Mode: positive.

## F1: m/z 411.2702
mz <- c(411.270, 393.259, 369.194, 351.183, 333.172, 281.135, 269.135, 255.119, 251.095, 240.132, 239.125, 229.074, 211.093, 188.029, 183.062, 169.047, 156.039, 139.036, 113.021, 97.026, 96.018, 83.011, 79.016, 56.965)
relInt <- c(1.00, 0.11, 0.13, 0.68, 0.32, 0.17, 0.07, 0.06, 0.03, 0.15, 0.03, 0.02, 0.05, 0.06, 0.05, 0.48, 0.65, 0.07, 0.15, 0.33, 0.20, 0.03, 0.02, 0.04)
ann <- c("precursor", "C21H38NaO5+ (H2O lost)", NA, NA, NA, "C13H22NaO5+", "C12H22NaO5+", "C11H20NaO5+", NA, NA, NA, NA, NA, NA, "C7H12NaO4+", "C6H10NaO4+", NA, "C5H8NaO3+", "C3H6NaO3+", "C3H6NaO2+", NA, "C2H4NaO2+", NA, NA)
ID: Ion C21H40NaO6+, likely [M+Na]+ of C21H40O6; structure open. It comes off at 4.7 min.

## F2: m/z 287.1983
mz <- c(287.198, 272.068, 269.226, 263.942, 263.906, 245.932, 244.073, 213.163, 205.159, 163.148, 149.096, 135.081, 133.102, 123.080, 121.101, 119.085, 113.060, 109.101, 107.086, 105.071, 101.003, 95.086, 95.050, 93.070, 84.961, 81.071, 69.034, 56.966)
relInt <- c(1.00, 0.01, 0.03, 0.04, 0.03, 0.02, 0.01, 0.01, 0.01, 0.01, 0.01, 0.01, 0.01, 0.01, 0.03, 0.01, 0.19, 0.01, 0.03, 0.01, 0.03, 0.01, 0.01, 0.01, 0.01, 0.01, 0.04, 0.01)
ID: Fragments with one fitting formula: 133.102 C10H13+, 107.086 C8H11+, 95.086 C7H11+, 93.070 C7H9+, 81.071 C6H9+. Formula candidates: C19H27O2+, score 0.10. It comes off at 4.9 min.

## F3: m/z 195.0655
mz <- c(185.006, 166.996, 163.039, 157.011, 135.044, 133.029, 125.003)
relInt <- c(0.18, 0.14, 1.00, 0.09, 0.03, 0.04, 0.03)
ann <- c(NA, NA, "C9H7O3+ (CH4O lost)", NA, NA, NA, NA)
ID: Likely Dimethyl phthalate, COC(=O)c1ccccc1C(=O)OC (C10H10O4, [M+H]+). Class: Benzene and substituted derivatives. It comes off at 4.9 min.
Structure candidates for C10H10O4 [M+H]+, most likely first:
- Dimethyl phthalate, COC(=O)c1ccccc1C(=O)OC (72%)
- something else (28%)

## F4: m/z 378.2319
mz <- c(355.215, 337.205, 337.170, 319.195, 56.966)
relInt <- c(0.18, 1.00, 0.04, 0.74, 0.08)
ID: Formula candidates: C18H36NO5S+, score 0.37. It comes off at 5.0 min.

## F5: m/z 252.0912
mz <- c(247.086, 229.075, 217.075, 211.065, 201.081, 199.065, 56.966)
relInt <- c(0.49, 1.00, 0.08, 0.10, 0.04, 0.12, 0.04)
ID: Reads as metal adduct ion. It comes off at 5.1 min.

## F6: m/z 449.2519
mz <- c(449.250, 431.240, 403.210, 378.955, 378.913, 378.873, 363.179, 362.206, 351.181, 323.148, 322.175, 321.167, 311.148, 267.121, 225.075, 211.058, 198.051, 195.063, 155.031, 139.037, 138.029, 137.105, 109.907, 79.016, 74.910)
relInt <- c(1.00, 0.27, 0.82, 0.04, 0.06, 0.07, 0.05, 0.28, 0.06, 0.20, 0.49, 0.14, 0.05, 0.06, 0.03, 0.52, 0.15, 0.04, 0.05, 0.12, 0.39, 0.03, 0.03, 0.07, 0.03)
ann <- c("precursor", "C23H36NaO6+ (H2O lost)", "C21H32NaO6+ (C2H6O lost)", NA, NA, NA, NA, NA, NA, NA, NA, "C16H26NaO5+", NA, "C12H20NaO5+", NA, "C8H12NaO5+", NA, "C8H12NaO4+", "C5H8NaO4+", "C5H8NaO3+", NA, NA, NA, "C3H4NaO+", NA)
ID: Ion C23H38NaO7+, likely [M+Na]+ of C23H38O7; structure open. This scan alone may not settle the call. It comes off at 4.6 min.

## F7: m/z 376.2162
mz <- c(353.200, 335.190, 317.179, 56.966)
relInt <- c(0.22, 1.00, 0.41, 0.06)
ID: Formula candidates: C18H34NO5S+, score 0.23. It comes off at 4.6 min.

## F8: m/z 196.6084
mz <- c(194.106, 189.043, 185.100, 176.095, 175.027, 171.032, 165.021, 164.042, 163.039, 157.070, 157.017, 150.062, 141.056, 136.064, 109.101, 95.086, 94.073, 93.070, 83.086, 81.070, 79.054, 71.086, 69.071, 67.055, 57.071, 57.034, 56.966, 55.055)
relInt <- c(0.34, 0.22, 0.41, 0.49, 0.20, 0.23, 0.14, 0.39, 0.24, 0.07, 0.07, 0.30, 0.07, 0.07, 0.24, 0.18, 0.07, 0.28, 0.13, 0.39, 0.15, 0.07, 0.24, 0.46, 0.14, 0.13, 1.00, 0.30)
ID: Unassigned. It comes off at 4.7 min.

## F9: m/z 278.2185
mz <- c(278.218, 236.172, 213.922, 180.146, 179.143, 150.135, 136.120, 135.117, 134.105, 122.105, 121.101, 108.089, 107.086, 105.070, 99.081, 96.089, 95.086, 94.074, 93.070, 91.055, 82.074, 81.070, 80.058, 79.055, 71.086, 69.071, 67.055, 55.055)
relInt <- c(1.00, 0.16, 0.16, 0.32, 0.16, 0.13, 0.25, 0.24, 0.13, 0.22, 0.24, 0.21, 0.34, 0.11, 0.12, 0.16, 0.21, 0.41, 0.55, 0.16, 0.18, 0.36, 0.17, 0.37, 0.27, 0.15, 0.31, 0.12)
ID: The ion is C18H29O2+. What was isolated is the M+1 isotope of that ion. It comes off at 4.7 min.

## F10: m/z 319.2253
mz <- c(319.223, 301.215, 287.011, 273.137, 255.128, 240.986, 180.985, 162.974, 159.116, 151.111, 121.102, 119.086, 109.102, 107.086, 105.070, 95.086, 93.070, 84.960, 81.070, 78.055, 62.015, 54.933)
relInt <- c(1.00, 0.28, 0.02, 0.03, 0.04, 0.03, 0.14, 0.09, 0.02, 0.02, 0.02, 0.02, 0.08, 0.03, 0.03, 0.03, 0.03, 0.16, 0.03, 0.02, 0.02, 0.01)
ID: Precursor loses H2O to 301.215. Fragments with one fitting formula: 121.102 C9H13+, 119.086 C9H11+, 109.102 C8H13+, 107.086 C8H11+, 95.086 C7H11+, 93.070 C7H9+, 81.070 C6H9+, 78.055 C2H8NO2+. It comes off at 4.6 min.

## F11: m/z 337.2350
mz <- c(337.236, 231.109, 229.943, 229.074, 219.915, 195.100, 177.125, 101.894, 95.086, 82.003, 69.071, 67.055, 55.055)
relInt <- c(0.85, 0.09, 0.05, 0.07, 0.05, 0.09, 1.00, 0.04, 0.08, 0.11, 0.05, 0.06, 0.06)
ann <- c("precursor", NA, NA, NA, NA, "C9H16NaO3+", "C10H18NaO+", NA, "C7H11+", NA, "C5H9+", "C5H7+", "C4H7+")
ID: Ion C18H34NaO4+, likely [M+Na]+ of C18H34O4; structure open. This scan alone may not settle the call. It comes off at 5.1 min.

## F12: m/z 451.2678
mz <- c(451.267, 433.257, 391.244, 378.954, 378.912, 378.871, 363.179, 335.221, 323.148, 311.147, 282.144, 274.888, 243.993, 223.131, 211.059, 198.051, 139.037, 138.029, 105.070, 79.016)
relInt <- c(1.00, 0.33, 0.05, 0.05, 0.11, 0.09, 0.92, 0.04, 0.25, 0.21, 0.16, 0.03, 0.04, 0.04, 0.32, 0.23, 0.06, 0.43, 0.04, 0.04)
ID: Precursor loses H2O to 433.257. Formula candidates: C23H40NaO7+, score 0.80. Top candidate: [M+Na]+ of C23H40O7. Under C23H40NaO7+: main product ions: 433.257 C23H38NaO6+, 391.244 C21H36NaO5+, 363.179 C18H28NaO6+, 323.148 C15H24NaO6+, 223.131 C11H20NaO3+, 211.059 C8H12NaO5+, 139.037 C5H8NaO3+, 105.070 C8H9+, 79.016 C3H4NaO+. It comes off at 4.9 min.

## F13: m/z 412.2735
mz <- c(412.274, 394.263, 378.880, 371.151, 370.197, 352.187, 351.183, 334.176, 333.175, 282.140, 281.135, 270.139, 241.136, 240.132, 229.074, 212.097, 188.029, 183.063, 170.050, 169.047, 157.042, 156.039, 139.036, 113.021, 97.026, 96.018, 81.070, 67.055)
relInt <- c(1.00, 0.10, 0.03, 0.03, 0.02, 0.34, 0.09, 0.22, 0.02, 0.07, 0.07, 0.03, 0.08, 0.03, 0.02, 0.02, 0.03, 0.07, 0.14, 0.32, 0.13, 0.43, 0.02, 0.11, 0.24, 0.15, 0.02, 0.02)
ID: Best ion formula, uncertain: C21H40NaO6+. What was isolated is the M+1 isotope of that ion. It comes off at 4.7 min.

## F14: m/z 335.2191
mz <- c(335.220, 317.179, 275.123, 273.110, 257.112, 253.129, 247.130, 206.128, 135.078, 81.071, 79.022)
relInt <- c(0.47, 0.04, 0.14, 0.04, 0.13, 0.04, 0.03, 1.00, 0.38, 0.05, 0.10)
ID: Best ion formula, uncertain: C20H31O4+. This scan alone may not settle the call. Some main peaks are unassigned, so the spectrum may be mixed. It comes off at 4.7 min.

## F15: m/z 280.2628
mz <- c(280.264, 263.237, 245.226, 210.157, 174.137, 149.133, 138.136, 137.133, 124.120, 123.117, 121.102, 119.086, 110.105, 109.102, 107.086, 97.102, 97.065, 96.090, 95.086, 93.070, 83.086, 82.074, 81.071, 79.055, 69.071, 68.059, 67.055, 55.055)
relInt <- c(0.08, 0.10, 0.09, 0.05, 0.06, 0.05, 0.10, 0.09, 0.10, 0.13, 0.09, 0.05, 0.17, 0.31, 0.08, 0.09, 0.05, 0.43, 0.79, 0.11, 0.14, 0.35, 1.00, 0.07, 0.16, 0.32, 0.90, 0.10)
ann <- c("precursor", "C18H31O+ (NH3 lost)", "C18H29+ (H2O + NH3 lost)", NA, NA, "C11H17+", NA, "C10H17+", NA, "C9H15+", "C9H13+", "C9H11+", NA, "C8H13+", "C8H11+", "C7H13+", "C6H9O+", NA, "C7H11+", "C7H9+", "C6H11+", NA, "C6H9+", "C6H7+", "C5H9+", NA, "C5H7+", "C4H7+")
ID: Best ion formula, uncertain: C18H34NO+. It comes off at 4.6 min.

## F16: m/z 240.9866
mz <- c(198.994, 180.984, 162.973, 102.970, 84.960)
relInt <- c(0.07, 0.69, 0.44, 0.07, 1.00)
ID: Reads as inorganic or metal-containing ion. It comes off at 4.8 min.

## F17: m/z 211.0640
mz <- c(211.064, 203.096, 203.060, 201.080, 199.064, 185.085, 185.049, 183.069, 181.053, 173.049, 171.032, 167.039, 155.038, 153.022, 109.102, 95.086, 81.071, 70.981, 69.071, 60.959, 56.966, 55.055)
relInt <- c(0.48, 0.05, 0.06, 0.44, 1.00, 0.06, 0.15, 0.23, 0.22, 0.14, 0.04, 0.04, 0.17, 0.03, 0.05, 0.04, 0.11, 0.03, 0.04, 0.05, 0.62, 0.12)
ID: Likely calcium adduct ion: CaC9H15O3+. It comes off at 5.1 min.

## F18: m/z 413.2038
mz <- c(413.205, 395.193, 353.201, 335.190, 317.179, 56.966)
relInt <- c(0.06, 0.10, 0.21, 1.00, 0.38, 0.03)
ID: Formula candidates: C24H27F2N2O2+, score 0.15. It comes off at 4.6 min.

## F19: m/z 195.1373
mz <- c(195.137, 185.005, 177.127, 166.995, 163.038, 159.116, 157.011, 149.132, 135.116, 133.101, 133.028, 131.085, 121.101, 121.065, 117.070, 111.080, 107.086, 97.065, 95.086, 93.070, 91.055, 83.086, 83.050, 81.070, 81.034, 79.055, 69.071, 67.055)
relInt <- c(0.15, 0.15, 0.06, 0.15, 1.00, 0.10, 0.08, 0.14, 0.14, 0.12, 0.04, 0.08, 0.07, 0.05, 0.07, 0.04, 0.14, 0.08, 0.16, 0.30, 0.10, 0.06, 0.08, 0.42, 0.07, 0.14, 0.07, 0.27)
ann <- c("precursor", NA, "C12H17O+ (H2O lost)", NA, NA, "C12H15+ (2 H2O lost)", NA, "C11H17+ (CH2O2 lost)", "C10H15+ (C2H4O2 lost)", "C10H13+ (C2H6O2 lost)", NA, "C10H11+ (C2H8O2 lost)", "C9H13+ (C3H6O2 lost)", "C8H9O+ (C4H10O lost)", "C9H9+ (C3H10O2 lost)", NA, "C8H11+ (C4H8O2 lost)", "C6H9O+ (C6H10O lost)", "C7H11+", "C7H9+", "C7H7+", "C6H11+", "C5H7O+", "C6H9+", "C5H5O+", "C6H7+", "C5H9+", "C5H7+")
ID: The ion is C12H19O2+. It comes off at 4.7 min.

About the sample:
Organism or sample type: Tabernaemontana coffeoides
Acquired on: Q Exactive
Sample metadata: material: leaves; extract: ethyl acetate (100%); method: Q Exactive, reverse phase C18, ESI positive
Project: sdiv ecometabolomics toydataset
